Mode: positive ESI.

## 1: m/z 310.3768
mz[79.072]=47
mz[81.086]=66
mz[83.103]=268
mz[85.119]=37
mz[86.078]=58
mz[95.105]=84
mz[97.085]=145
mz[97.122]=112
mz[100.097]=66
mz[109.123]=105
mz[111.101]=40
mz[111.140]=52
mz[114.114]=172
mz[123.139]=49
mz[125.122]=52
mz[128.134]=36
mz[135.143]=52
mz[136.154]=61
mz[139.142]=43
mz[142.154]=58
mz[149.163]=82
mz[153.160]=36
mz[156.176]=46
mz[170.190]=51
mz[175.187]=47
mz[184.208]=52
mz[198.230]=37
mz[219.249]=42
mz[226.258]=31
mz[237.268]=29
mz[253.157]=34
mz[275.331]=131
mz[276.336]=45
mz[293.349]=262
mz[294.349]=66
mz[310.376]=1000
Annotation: Mass differences fit NH3 to 293.349. tR 7.1 min.

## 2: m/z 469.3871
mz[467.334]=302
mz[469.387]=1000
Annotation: Tentative composition C26H54NaO5+. Another ion of the same compound would help confirm this. tR 7.9 min.

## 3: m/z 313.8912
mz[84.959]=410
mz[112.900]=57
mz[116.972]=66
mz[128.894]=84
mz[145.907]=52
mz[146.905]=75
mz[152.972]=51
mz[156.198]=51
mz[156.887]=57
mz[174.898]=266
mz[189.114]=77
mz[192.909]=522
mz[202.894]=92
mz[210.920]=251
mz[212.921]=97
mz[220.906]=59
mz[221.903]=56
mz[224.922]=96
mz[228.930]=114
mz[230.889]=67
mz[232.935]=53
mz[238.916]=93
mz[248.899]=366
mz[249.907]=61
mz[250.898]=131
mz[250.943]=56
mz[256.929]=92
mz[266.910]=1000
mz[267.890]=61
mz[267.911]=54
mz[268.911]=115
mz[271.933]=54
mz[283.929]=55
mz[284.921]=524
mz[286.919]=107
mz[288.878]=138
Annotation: Likely inorganic or metal-containing ion. Confidence 0.65. tR 10.2 min.

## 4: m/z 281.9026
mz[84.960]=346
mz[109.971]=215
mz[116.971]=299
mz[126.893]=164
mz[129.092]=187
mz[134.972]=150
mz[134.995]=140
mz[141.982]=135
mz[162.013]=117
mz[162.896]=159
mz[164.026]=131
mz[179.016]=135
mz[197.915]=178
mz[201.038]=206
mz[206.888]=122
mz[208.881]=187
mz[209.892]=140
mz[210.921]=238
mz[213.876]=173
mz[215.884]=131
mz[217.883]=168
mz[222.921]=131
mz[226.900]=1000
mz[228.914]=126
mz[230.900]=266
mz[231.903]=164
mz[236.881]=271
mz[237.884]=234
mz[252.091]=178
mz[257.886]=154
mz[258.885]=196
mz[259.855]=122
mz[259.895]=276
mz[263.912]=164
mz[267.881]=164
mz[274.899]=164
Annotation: Likely inorganic or metal-containing ion. Confidence 0.65. tR 10.2 min.

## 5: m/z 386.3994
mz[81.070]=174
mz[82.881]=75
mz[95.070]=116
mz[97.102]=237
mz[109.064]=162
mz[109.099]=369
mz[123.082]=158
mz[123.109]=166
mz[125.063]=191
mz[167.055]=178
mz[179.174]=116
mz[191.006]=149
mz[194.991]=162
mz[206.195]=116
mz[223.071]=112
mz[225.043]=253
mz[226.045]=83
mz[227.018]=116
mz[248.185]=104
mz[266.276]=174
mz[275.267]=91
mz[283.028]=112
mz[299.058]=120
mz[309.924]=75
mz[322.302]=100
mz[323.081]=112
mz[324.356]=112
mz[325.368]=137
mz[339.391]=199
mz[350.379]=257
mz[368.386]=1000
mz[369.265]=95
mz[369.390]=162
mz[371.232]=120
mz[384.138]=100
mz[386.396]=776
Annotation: Composition C24H52NO2+; not identified further. tR 11.8 min.

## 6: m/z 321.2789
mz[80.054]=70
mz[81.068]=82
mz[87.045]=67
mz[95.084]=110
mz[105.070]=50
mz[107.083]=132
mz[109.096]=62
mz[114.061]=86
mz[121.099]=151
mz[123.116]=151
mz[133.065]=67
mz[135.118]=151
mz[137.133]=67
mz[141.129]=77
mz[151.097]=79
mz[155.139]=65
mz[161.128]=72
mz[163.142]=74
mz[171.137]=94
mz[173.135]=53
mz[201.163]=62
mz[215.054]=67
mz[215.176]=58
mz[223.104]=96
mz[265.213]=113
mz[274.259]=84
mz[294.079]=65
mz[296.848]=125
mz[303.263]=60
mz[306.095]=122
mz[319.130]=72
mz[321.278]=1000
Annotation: Composition C21H37O2+; not identified further. tR 11.9 min.

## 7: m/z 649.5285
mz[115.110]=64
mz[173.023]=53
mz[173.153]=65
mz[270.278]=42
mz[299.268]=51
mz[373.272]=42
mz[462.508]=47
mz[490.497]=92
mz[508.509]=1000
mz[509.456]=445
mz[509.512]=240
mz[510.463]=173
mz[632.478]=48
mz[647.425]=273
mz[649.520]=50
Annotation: Likely the lipid PE-Cer 33:0;O2 (C35H73N2O6P, [M+H]+). tR 12.0 min.

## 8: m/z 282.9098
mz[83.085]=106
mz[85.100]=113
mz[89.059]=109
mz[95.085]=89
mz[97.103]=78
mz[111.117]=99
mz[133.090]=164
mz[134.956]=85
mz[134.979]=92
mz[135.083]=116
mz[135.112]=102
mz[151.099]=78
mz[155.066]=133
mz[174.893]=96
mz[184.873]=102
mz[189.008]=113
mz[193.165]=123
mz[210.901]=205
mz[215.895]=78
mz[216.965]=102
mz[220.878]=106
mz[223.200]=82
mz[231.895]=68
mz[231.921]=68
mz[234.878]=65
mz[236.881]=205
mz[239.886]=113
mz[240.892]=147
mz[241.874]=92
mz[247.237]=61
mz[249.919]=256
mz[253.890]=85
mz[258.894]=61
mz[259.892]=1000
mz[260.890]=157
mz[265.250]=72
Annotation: No confident match or formula. tR 12.5 min.

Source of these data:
Species: Homo sapiens
Acquired on: maXis
Run details: method: maXis QTOF LC-MS
Dataset: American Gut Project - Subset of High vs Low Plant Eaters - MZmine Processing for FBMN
